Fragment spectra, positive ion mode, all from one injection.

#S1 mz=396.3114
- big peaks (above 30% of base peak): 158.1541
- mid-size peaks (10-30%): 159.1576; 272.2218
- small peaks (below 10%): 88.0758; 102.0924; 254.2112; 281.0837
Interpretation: Ranked ion formulas (unconfirmed): C23H42NO4+ (68% of fragment height). If right, neutral C23H41NO4, [M+H]+. Under C23H42NO4+: assigned ions: 272.2218 C15H30NO3+, 254.2112 C15H28NO2+, 158.1541 C9H20NO+, 88.0758 C4H10NO+. Observed at 245 s.

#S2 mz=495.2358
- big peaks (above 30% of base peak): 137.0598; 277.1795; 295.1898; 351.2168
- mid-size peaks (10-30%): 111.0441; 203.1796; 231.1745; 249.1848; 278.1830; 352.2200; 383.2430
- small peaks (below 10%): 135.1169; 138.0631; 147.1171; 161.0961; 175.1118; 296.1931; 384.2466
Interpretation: Low-mass fragments fit 147.1171 C11H15+, 135.1169 C10H15+. Observed at 245 s.

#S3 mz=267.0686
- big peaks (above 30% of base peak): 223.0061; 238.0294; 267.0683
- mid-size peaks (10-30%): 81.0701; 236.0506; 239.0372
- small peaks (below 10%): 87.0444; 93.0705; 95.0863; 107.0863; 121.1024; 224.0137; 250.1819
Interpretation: Mass differences fit C2H4 to 239.0372. Ranked ion formulas (unconfirmed): C13H15O4S+ (73% of fragment height). If right, neutral C13H14O4S, [M+H]+. Under C13H15O4S+: peaks explained: 239.0372 C11H11O4S+, 223.0061 C10H7O4S+, 107.0863 C8H11+, 95.0863 C7H11+, 93.0705 C7H9+, 87.0444 C4H7O2+, 81.0701 C6H9+. Observed at 245 s.

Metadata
Source: Zea mays with Bacillus subtilis
MS platform: Q-Exactive
Preparation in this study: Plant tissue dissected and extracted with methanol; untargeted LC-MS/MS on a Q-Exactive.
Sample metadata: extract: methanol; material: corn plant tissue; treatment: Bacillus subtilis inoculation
Title: Corn-Bacillus Interaction V
Repository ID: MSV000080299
